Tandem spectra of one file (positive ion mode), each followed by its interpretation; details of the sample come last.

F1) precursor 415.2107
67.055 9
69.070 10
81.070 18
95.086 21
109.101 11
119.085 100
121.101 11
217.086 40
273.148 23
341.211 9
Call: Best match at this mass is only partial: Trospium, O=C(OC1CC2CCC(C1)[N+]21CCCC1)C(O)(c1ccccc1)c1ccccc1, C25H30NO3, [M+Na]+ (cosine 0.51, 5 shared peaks). Candidate ion formulas, none certain: C24H31O6+ 0.52. If C24H31O6+: assigned ions: 341.211 C22H29O3+, 273.148 C17H21O3+, 217.086 C13H13O3+, 119.085 C9H11+, 109.101 C8H13+, 95.086 C7H11+, 81.070 C6H9+, 69.070 C5H9+, 67.055 C5H7+. RT 5.6 min.

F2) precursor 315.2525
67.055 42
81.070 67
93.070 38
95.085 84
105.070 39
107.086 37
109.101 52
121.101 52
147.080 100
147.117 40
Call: C18H35O4+; most likely C18H34O4 as [M+H]+. No structure assigned. This scan alone may not settle the call. Estimated probability 0.80. RT 5.7 min.
Fragment ions: 147.117: C11H15+ (loss of C7H20O4); 147.080: C10H11O+ (loss of C8H24O3); 109.101: C8H13+; 107.086: C8H11+; 105.070: C8H9+; 95.085: C7H11+; 93.070: C7H9+; 81.070: C6H9+; 67.055: C5H7+

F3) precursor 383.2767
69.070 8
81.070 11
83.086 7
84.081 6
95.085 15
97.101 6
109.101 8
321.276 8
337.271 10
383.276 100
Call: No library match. Formula: undetermined. Precursor loses CH2O2 to 337.271. Fragments with one fitting formula: 109.101 C8H13+, 97.101 C7H13+, 95.085 C7H11+, 84.081 C5H10N+, 83.086 C6H11+, 81.070 C6H9+, 69.070 C5H9+. RT 5.7 min.

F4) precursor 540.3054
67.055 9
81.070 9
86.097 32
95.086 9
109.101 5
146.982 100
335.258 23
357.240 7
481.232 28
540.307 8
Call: A weak lead: LPC 18:3, C26H48NO7P, [M+Na]+. Estimated probability 0.64. RT 5.7 min.
Fragment ions: 540.307: C26H48NNaO7P+ (precursor); 481.232: C23H39NaO7P+ (loss of C3H9N); 335.258: C21H35O3+; 146.982: C2H5NaO4P+; 109.101: C8H13+; 95.086: C7H11+; 86.097: C5H12N+; 81.070: C6H9+; 67.055: C5H7+

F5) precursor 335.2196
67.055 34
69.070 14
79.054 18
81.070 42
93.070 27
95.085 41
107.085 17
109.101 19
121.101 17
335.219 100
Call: C18H32NaO4+; most likely C18H32O4 as [M+Na]+. No structure assigned. Estimated probability 0.76. RT 5.7 min.
Fragment ions: 335.219: C18H32NaO4+ (precursor); 109.101: C8H13+; 107.085: C8H11+; 95.085: C7H11+; 93.070: C7H9+; 81.070: C6H9+; 79.054: C6H7+; 69.070: C5H9+; 67.055: C5H7+

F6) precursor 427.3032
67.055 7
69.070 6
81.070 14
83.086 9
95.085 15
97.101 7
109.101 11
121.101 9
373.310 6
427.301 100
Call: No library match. Candidate ion formulas, none certain: C22H44NaO6+ 0.09. Fragments with one fitting formula: 109.101 C8H13+, 97.101 C7H13+, 95.085 C7H11+, 83.086 C6H11+, 81.070 C6H9+, 69.070 C5H9+, 67.055 C5H7+. RT 5.7 min.

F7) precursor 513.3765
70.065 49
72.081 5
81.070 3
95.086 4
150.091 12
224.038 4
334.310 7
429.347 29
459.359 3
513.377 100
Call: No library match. Formula: undetermined. Fragments with one fitting formula: 150.091 C9H12NO+, 95.086 C7H11+, 81.070 C6H9+, 72.081 C4H10N+, 70.065 C4H8N+. RT 5.7 min.

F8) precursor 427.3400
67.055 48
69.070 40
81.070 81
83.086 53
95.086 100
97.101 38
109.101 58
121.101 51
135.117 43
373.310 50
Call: Ion formula probably C25H47O5+. RT 5.7 min.
Fragment ions: 373.310: C25H41O2+ (loss of 3 H2O); 109.101: C8H13+; 97.101: C7H13+; 95.086: C7H11+; 83.086: C6H11+; 81.070: C6H9+; 69.070: C5H9+; 67.055: C5H7+

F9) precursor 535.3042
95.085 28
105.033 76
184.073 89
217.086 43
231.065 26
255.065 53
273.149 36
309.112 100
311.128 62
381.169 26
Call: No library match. Formula: undetermined. Fragments with one fitting formula: 95.085 C7H11+. RT 5.8 min.

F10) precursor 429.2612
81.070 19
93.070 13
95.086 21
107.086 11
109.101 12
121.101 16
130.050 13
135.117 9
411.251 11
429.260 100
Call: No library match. Formula: undetermined. Precursor loses H2O to 411.251. Fragments with one fitting formula: 130.050 C5H8NO3+, 109.101 C8H13+, 107.086 C8H11+, 95.086 C7H11+, 93.070 C7H9+, 81.070 C6H9+. RT 5.8 min.

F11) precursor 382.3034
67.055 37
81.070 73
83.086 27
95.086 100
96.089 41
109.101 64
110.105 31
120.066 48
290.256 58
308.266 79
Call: The ion is C23H41O4+. What was isolated is the M+1 isotope of that ion. Estimated probability 0.92. RT 5.8 min.

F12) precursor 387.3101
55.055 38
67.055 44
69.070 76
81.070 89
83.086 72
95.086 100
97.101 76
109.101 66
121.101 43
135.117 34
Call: C22H43O5+; most likely C22H42O5 as [M+H]+. No structure assigned. Estimated probability 0.85. RT 5.8 min.
Fragment ions: 109.101: C8H13+; 97.101: C7H13+; 95.086: C7H11+; 83.086: C6H11+; 81.070: C6H9+; 69.070: C5H9+; 67.055: C5H7+; 55.055: C4H7+

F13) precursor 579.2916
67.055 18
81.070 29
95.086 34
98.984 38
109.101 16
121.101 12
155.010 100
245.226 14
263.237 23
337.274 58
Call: Ion formula probably C27H48O11P+. Class: Glycerophospholipids. Estimated probability 0.81. RT 5.8 min.
Fragment ions: 337.274: C21H37O3+; 263.237: C18H31O+; 245.226: C18H29+; 155.010: C3H8O5P+; 109.101: C8H13+; 98.984: H4O4P+; 95.086: C7H11+; 81.070: C6H9+; 67.055: C5H7+

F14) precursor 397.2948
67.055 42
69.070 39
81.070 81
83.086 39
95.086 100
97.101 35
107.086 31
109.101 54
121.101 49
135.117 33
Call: Ion formula probably C23H41O5+. RT 5.8 min.
Fragment ions: 109.101: C8H13+; 107.086: C8H11+; 97.101: C7H13+; 95.086: C7H11+; 83.086: C6H11+; 81.070: C6H9+; 69.070: C5H9+; 67.055: C5H7+

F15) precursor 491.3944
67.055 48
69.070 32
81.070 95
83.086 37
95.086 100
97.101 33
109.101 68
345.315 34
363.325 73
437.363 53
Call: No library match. Candidate ion formulas, none certain: C27H55O7+ 0.87. If right, neutral C27H54O7, [M+H]+. If C27H55O7+: main product ions: 437.363 C27H49O4+, 363.325 C24H43O2+, 345.315 C24H41O+, 109.101 C8H13+, 97.101 C7H13+, 95.086 C7H11+, 83.086 C6H11+, 81.070 C6H9+, 69.070 C5H9+, 67.055 C5H7+. Precursor loses 3 H2O to 437.363. RT 5.8 min.

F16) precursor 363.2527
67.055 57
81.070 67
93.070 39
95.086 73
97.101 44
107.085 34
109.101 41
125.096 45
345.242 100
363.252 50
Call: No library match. Formula: undetermined. Precursor loses H2O to 345.242. Fragments with one fitting formula: 125.096 C8H13O+, 109.101 C8H13+, 107.085 C8H11+, 97.101 C7H13+, 95.086 C7H11+, 93.070 C7H9+, 81.070 C6H9+, 67.055 C5H7+. RT 5.8 min.

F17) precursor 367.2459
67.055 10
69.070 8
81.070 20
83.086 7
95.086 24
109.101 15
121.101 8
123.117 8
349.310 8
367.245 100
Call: Ion formula probably C19H36NaO5+. Estimated probability 0.54. RT 5.8 min.
Fragment ions: 367.245: C19H36NaO5+ (precursor); 123.117: C9H15+; 109.101: C8H13+; 95.086: C7H11+; 83.086: C6H11+; 81.070: C6H9+; 69.070: C5H9+; 67.055: C5H7+

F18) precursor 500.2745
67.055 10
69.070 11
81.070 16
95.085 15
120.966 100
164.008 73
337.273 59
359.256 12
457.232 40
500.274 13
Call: The ion is C23H44NNaO7P+. Estimated probability 1.00. RT 5.9 min.
Fragment ions: 500.274: C23H44NNaO7P+ (precursor); 457.232: C21H39NaO7P+ (loss of C2H5N); 359.256: C21H36NaO3+ (loss of C2H8NO4P); 337.273: C21H37O3+ (loss of C2H7NNaO4P); 164.008: C2H8NNaO4P+; 95.085: C7H11+; 81.070: C6H9+; 69.070: C5H9+; 67.055: C5H7+

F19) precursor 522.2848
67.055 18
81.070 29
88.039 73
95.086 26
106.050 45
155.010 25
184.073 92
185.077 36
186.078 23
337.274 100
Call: A weak lead: LPS 18:2, C24H44NO9P, [M+H]+. Estimated probability 0.51. RT 5.9 min.
Fragment ions: 337.274: C21H37O3+ (loss of C3H8NO6P); 184.073: C5H15NO4P+; 155.010: C3H8O5P+; 106.050: C3H8NO3+; 95.086: C7H11+; 88.039: C3H6NO2+; 81.070: C6H9+; 67.055: C5H7+

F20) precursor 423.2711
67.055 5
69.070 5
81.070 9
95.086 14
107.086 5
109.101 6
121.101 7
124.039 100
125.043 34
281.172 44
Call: Ion formula probably C22H40NaO6+. This scan alone may not settle the call. RT 5.9 min.

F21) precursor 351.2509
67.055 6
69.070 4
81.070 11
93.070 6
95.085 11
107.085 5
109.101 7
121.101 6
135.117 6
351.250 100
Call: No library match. Candidate ion formulas, none certain: C19H36NaO4+ 0.25. Fragments with one fitting formula: 109.101 C8H13+, 107.085 C8H11+, 95.085 C7H11+, 93.070 C7H9+, 81.070 C6H9+, 69.070 C5H9+, 67.055 C5H7+. RT 5.9 min.

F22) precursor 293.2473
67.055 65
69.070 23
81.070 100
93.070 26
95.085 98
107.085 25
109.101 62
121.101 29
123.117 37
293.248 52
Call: A weak lead: FA 18:3 methyl ester, C19H32O2, [M+H]+. Estimated probability 0.59. RT 5.9 min.
Fragment ions: 293.248: C19H33O2+ (precursor); 123.117: C9H15+ (loss of C10H18O2); 109.101: C8H13+ (loss of C11H20O2); 107.085: C8H11+ (loss of C11H22O2); 95.085: C7H11+ (loss of C12H22O2); 93.070: C7H9+; 81.070: C6H9+; 69.070: C5H9+; 67.055: C5H7+

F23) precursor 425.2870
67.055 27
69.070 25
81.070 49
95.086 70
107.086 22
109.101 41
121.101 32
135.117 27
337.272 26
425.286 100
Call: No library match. Candidate ion formulas, none certain: C22H42NaO6+ 0.14. Fragments with one fitting formula: 109.101 C8H13+, 107.086 C8H11+, 95.086 C7H11+, 81.070 C6H9+, 69.070 C5H9+, 67.055 C5H7+. RT 5.9 min.

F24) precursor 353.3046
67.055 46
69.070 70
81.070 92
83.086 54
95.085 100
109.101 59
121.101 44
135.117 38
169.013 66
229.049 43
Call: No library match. Formula: undetermined. Fragments with one fitting formula: 109.101 C8H13+, 95.085 C7H11+, 83.086 C6H11+, 81.070 C6H9+, 69.070 C5H9+, 67.055 C5H7+. RT 5.9 min.

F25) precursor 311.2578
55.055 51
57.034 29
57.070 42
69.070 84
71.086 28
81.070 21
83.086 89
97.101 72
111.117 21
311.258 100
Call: A weak lead: MG 16:1, C19H36O4, [M+H-H2O]+. Estimated probability 0.53. RT 6.0 min.
Fragment ions: 311.258: C19H35O3+ (precursor); 111.117: C8H15+; 97.101: C7H13+; 83.086: C6H11+; 81.070: C6H9+; 71.086: C5H11+; 69.070: C5H9+; 57.070: C4H9+; 57.034: C3H5O+; 55.055: C4H7+

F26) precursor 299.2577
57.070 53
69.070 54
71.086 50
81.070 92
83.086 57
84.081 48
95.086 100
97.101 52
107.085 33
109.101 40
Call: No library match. Formula: undetermined. Fragments with one fitting formula: 109.101 C8H13+, 97.101 C7H13+, 95.086 C7H11+, 84.081 C5H10N+, 83.086 C6H11+, 81.070 C6H9+, 71.086 C5H11+, 69.070 C5H9+. RT 6.0 min.

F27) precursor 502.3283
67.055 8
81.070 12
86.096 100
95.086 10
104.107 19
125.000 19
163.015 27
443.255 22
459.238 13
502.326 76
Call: C26H49NO6P+; most likely C26H48NO6P as [M+H]+. No structure assigned. Estimated probability 0.71. RT 6.0 min.
Fragment ions: 502.326: C26H49NO6P+ (precursor); 443.255: C23H40O6P+ (loss of C3H9N); 163.015: C5H8O4P+; 125.000: C2H6O4P+; 104.107: C5H14NO+; 95.086: C7H11+; 86.096: C5H12N+; 81.070: C6H9+; 67.055: C5H7+

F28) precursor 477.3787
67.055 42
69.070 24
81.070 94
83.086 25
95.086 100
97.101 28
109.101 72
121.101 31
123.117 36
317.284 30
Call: C26H53O7+; most likely C26H52O7 as [M+H]+. No structure assigned. Estimated probability 0.86. RT 6.0 min.
Fragment ions: 123.117: C9H15+; 109.101: C8H13+; 97.101: C7H13+; 95.086: C7H11+; 83.086: C6H11+; 81.070: C6H9+; 69.070: C5H9+; 67.055: C5H7+
Ranked candidates for C26H52O7 [M+H]+: 0.08 cyclohexacosane-1,1,2,2,3,3,4-heptol, OC1CCCCCCCCCCCCCCCCCCCCCCC(O)(O)C(O)(O)C1(O)O; 0.05 CCCCCCCCCC(O)C(O)CCC(O)C(O)CCCCCCCCCC(O)C(=O)O (in silico); 0.87 other

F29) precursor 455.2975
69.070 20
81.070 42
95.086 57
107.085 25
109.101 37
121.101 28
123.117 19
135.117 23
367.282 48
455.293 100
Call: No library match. Formula: undetermined. Fragments with one fitting formula: 123.117 C9H15+, 109.101 C8H13+, 107.085 C8H11+, 95.086 C7H11+, 81.070 C6H9+, 69.070 C5H9+. RT 6.0 min.

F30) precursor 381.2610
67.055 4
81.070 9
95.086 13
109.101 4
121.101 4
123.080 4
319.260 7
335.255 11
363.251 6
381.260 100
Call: C20H38NaO5+; most likely C20H38O5 as [M+Na]+. No structure assigned. Another ion of the same compound would help confirm this. Estimated probability 0.85. RT 6.1 min.
Fragment ions: 381.260: C20H38NaO5+ (precursor); 363.251: C20H36NaO4+ (loss of H2O); 335.255: C19H36NaO3+ (loss of CH2O2); 319.260: C19H36NaO2+ (loss of CH2O3); 123.080: C8H11O+; 109.101: C8H13+; 95.086: C7H11+; 81.070: C6H9+; 67.055: C5H7+

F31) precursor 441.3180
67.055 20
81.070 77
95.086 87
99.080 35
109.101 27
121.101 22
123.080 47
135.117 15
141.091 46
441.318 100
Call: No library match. Candidate ion formulas, none certain: C23H46NaO6+ 0.14. Fragments with one fitting formula: 141.091 C8H13O2+, 123.080 C8H11O+, 109.101 C8H13+, 99.080 C6H11O+, 95.086 C7H11+, 81.070 C6H9+, 67.055 C5H7+. RT 6.1 min.

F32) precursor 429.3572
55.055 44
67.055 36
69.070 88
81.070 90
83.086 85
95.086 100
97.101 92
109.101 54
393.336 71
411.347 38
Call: A weak lead: MG 22:1;O, C25H48O5, [M+H]+. Estimated probability 0.60. RT 6.1 min.
Fragment ions: 411.347: C25H47O4+ (loss of H2O); 393.336: C25H45O3+ (loss of 2 H2O); 109.101: C8H13+; 97.101: C7H13+; 95.086: C7H11+; 83.086: C6H11+; 81.070: C6H9+; 69.070: C5H9+; 67.055: C5H7+; 55.055: C4H7+

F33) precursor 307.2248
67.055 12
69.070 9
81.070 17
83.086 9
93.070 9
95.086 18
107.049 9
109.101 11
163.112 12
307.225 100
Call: Ion formula probably C17H32NaO3+. Another ion of the same compound would help confirm this. Estimated probability 0.89. RT 6.1 min.
Fragment ions: 307.225: C17H32NaO3+ (precursor); 163.112: C11H15O+ (loss of C6H17NaO2); 109.101: C8H13+ (loss of C9H19NaO3); 107.049: C7H7O+; 95.086: C7H11+; 93.070: C7H9+; 83.086: C6H11+; 81.070: C6H9+; 69.070: C5H9+; 67.055: C5H7+

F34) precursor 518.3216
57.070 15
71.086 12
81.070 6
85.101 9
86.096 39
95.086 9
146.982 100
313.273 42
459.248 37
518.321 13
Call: Probably LPC 16:0, C24H50NO7P, as [M+Na]+. Estimated probability 0.73. RT 6.1 min.
Fragment ions: 518.321: C24H50NNaO7P+ (precursor); 459.248: C21H41NaO7P+ (loss of C3H9N); 313.273: C19H37O3+; 146.982: C2H5NaO4P+; 95.086: C7H11+; 86.096: C5H12N+; 85.101: C6H13+; 81.070: C6H9+; 71.086: C5H11+; 57.070: C4H9+

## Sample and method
Source given for the study: environmental samples
Mass spectrometer: Q Exactive
Method: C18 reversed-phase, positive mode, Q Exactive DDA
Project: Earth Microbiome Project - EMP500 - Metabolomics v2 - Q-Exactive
